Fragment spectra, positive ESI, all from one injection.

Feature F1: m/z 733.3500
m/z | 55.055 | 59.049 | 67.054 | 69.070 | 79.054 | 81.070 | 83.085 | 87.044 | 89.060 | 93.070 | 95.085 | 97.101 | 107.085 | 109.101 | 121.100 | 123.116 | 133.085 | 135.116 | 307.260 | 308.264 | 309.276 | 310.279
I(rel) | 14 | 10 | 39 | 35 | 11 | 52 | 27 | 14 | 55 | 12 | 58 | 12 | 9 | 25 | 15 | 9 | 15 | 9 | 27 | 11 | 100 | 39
By mass alone: 135.116 C10H15+, 133.085 C6H13O3+, 123.116 C9H15+, 121.100 C9H13+, 109.101 C8H13+, 107.085 C8H11+, 97.101 C7H13+, 95.085 C7H11+, 93.070 C7H9+, 89.060 C4H9O2+, 87.044 C4H7O2+, 83.085 C6H11+, 81.070 C6H9+, 79.054 C6H7+, 69.070 C5H9+, 67.054 C5H7+, 55.055 C4H7+. Tentative formulas, best first: C40H54NaO11+ (score 0.18, explains 87%). It comes off at 1230 s.

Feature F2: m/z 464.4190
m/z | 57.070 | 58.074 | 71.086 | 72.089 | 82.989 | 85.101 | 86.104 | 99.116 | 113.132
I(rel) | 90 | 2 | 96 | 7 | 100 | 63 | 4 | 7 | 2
Ion formula probably C26H59NO3P+. Another ion of the same compound would help confirm this. It comes off at 1232 s.
Peak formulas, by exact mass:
57.070 C4H9+
71.086 C5H11+
82.989 H4O3P+
85.101 C6H13+
99.116 C7H15+

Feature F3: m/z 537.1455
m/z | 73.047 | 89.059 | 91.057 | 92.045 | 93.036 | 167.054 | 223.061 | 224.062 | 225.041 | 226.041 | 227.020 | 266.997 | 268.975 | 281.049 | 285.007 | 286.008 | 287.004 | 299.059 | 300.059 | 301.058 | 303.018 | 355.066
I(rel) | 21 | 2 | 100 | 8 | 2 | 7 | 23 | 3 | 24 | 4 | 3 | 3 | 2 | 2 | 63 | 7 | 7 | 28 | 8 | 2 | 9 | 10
Reads as siloxane background ion. It comes off at 1232 s.

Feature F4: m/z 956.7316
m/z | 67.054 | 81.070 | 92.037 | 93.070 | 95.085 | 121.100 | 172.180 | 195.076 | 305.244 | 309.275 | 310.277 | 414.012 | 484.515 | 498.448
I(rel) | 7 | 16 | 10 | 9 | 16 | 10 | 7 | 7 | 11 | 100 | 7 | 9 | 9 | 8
By mass alone: 172.180 C9H22N3+, 121.100 C9H13+, 95.085 C7H11+, 93.070 C7H9+, 81.070 C6H9+, 67.054 C5H7+. It comes off at 1234 s.

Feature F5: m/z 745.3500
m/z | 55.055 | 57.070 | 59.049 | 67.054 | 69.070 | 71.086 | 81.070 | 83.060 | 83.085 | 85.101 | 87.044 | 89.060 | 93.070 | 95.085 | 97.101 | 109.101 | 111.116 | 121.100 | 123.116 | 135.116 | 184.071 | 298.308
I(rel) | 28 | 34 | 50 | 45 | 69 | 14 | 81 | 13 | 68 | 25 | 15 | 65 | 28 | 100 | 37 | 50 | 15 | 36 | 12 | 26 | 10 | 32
By mass alone: 135.116 C10H15+, 123.116 C9H15+, 121.100 C9H13+, 111.116 C8H15+, 109.101 C8H13+, 97.101 C7H13+, 95.085 C7H11+, 93.070 C7H9+, 89.060 C4H9O2+, 87.044 C4H7O2+, 85.101 C6H13+, 83.085 C6H11+, 83.060 C4H7N2+, 81.070 C6H9+, 71.086 C5H11+, 69.070 C5H9+, 67.054 C5H7+, 59.049 C3H7O+. It comes off at 1240 s.

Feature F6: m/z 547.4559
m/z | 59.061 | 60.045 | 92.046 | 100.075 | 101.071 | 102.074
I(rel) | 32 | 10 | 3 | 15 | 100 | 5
By mass alone: 101.071 C4H9N2O+, 100.075 C5H10NO+, 60.045 C2H6NO+, 59.061 C2H7N2+. Tentative formulas, best first: C37H59N2O+ (score 0.31, explains 65%). It comes off at 1245 s.

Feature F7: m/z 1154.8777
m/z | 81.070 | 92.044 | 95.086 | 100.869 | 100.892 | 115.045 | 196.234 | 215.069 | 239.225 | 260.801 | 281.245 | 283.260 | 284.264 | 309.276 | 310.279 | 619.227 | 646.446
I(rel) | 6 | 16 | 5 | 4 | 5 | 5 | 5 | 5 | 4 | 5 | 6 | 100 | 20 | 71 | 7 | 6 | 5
By mass alone: 95.086 C7H11+, 81.070 C6H9+. It comes off at 1245 s.

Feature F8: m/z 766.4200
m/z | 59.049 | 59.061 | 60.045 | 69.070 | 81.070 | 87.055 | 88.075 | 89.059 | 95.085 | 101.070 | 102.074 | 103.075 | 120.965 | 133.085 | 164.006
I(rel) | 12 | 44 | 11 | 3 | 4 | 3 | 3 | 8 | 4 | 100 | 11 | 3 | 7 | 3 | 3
By mass alone: 101.070 C4H9N2O+, 89.059 C4H9O2+, 60.045 C2H6NO+, 59.061 C2H7N2+, 59.049 C3H7O+. It comes off at 1247 s.

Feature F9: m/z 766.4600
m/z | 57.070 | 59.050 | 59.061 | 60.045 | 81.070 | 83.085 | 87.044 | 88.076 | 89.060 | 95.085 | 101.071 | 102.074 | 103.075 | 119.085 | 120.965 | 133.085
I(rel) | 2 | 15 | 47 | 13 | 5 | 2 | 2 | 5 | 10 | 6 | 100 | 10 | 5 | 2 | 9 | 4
By mass alone: 101.071 C4H9N2O+, 95.085 C7H11+, 89.060 C4H9O2+, 60.045 C2H6NO+, 59.061 C2H7N2+. It comes off at 1251 s.

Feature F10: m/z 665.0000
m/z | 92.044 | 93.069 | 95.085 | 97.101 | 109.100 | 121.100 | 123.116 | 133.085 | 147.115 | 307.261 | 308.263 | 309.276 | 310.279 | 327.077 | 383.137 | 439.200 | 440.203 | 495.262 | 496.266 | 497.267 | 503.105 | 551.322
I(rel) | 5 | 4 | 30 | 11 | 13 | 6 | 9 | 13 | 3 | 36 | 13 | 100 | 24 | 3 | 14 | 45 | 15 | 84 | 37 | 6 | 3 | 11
By mass alone: 133.085 C6H13O3+, 123.116 C9H15+, 121.100 C9H13+, 109.100 C8H13+, 97.101 C7H13+, 95.085 C7H11+. It comes off at 1254 s.

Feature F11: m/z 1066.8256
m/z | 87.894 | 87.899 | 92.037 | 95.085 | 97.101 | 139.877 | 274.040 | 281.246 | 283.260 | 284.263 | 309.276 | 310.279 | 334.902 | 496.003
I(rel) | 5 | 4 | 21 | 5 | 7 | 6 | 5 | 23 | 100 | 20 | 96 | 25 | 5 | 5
C58H116NO15+; most likely C58H112O15 as [M+NH4]+. No structure assigned. It comes off at 1254 s.
Possible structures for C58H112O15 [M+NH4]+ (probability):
CCCCCCCCC=CCCCCCCCC(=O)OCCOCCOCCOCCOCCOCCOCCOCCOCCOCCOCCOCCOC(=O)CCCCCCCCCCCCCCC (in silico) 0.18
other 0.82
Peak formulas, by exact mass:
95.085 C7H11+
97.101 C7H13+
281.246 C18H33O2+
283.260 C18H35O2+
309.276 C20H37O2+

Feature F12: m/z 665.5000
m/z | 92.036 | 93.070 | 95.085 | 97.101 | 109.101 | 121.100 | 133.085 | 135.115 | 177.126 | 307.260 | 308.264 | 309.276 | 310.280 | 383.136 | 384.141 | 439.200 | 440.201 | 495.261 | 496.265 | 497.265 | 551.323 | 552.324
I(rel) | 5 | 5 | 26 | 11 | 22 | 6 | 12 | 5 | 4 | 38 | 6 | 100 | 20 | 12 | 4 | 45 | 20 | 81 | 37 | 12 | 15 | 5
By mass alone: 133.085 C6H13O3+, 121.100 C9H13+, 109.101 C8H13+, 97.101 C7H13+, 95.085 C7H11+, 93.070 C7H9+. It comes off at 1254 s.

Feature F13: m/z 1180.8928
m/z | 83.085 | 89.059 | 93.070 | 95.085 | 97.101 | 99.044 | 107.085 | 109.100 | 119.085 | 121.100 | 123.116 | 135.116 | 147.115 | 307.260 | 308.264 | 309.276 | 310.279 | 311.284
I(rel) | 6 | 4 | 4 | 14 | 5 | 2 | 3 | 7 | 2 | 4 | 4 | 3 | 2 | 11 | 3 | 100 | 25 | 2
Ion formula probably C64H126NO17+. It comes off at 1255 s.
Possible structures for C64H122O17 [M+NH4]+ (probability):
CCCCCCCCC=CCCCCCCCC(=O)OCCOCCOCCOCCOCCOCCOCCOCCOCCOCCOCCOCCOCCOCCOC(=O)CCCCCCCC=CCCCCCCCC (in silico) 0.17
other 0.83
Peak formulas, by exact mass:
83.085 C6H11+
95.085 C7H11+
97.101 C7H13+
109.100 C8H13+
121.100 C9H13+
123.116 C9H15+
307.260 C20H35O2+
309.276 C20H37O2+

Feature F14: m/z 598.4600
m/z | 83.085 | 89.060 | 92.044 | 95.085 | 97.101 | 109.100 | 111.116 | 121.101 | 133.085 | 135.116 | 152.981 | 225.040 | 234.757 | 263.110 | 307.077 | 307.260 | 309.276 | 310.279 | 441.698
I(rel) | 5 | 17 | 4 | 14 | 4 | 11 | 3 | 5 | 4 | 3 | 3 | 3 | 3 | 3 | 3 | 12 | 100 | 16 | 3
By mass alone: 109.100 C8H13+, 95.085 C7H11+, 89.060 C4H9O2+. Tentative formulas, best first: C32H65NNaO7+ (score 0.31, explains 82%). It comes off at 1256 s.

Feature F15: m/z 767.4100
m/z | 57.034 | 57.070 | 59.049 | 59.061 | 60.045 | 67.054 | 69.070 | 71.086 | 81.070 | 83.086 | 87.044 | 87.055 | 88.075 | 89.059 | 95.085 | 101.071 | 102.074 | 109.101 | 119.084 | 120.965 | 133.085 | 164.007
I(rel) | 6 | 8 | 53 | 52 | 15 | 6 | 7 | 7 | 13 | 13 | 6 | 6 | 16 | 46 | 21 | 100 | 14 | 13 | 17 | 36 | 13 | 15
By mass alone: 119.084 C9H11+, 109.101 C8H13+, 101.071 C4H9N2O+, 95.085 C7H11+, 89.059 C4H9O2+, 88.075 C4H10NO+, 87.055 C3H7N2O+, 87.044 C4H7O2+, 83.086 C6H11+, 81.070 C6H9+, 71.086 C5H11+, 69.070 C5H9+, 67.054 C5H7+, 60.045 C2H6NO+, 59.061 C2H7N2+, 59.049 C3H7O+. It comes off at 1256 s.

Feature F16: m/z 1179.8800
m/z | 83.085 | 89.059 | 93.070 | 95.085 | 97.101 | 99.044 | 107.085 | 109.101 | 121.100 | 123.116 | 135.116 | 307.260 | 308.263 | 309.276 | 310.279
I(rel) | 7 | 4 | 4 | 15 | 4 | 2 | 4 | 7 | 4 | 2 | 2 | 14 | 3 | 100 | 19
By mass alone: 109.101 C8H13+, 95.085 C7H11+, 83.085 C6H11+. It comes off at 1257 s.

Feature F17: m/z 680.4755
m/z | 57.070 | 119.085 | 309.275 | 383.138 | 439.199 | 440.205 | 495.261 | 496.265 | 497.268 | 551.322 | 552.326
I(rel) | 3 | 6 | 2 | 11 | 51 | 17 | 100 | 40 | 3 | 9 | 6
Tentatively Tris(2,4-di-tert-butylphenyl)phosphate, CC(C)(C)c1ccc(OP(=O)(Oc2ccc(C(C)(C)C)cc2C(C)(C)C)Oc2ccc(C(C)(C)C)cc2C(C)(C)C)c(C(C)(C)C)c1 or a related isomer (C42H63O4P, [M+NH4]+). It comes off at 1257 s.
Possible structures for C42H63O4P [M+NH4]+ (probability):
Tris(2,4-di-tert-butylphenyl)phosphate, CC(C)(C)c1ccc(OP(=O)(Oc2ccc(C(C)(C)C)cc2C(C)(C)C)Oc2ccc(C(C)(C)C)cc2C(C)(C)C)c(C(C)(C)C)c1 0.47
tris(3,5-ditert-butylphenyl) phosphate, CC(C)(C)c1cc(OP(=O)(Oc2cc(C(C)(C)C)cc(C(C)(C)C)c2)Oc2cc(C(C)(C)C)cc(C(C)(C)C)c2)cc(C(C)(C)C)c1 0.03
other 0.50
Peak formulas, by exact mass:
119.085 C9H11+
383.138 C22H24O4P+
439.199 C26H32O4P+
495.261 C30H40O4P+

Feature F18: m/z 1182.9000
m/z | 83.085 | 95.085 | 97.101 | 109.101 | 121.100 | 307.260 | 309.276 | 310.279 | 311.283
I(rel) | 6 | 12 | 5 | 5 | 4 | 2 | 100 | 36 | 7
By mass alone: 97.101 C7H13+, 95.085 C7H11+, 83.085 C6H11+. It comes off at 1257 s.

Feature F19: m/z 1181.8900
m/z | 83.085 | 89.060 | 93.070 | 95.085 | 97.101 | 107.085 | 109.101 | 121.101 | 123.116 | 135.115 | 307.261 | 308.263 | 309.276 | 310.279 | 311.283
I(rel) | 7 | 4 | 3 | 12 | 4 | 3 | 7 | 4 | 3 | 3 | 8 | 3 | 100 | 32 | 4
By mass alone: 109.101 C8H13+, 95.085 C7H11+, 83.085 C6H11+. It comes off at 1259 s.

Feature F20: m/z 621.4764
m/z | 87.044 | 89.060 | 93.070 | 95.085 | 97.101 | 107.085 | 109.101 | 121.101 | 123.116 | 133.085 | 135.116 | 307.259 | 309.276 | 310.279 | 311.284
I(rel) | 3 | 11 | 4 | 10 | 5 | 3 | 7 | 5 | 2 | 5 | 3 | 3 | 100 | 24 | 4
By mass alone: 109.101 C8H13+, 95.085 C7H11+, 89.060 C4H9O2+. It comes off at 1259 s.

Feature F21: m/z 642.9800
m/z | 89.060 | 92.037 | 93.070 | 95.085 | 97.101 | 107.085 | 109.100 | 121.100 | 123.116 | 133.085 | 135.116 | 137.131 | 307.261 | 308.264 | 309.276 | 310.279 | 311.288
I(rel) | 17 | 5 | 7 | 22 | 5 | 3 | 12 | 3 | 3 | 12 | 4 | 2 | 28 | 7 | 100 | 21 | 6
By mass alone: 109.100 C8H13+, 95.085 C7H11+, 93.070 C7H9+, 89.060 C4H9O2+. It comes off at 1260 s.

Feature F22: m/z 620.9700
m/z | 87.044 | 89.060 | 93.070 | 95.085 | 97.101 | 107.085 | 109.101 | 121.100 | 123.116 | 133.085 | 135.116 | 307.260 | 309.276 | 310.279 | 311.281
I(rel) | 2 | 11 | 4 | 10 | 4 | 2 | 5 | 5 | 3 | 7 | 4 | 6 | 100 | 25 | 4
By mass alone: 133.085 C6H13O3+, 95.085 C7H11+, 89.060 C4H9O2+. It comes off at 1261 s.

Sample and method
Organism: Theonella swinhoei
Acquired on: Q Exactive
Strain: yellow chemotype
Data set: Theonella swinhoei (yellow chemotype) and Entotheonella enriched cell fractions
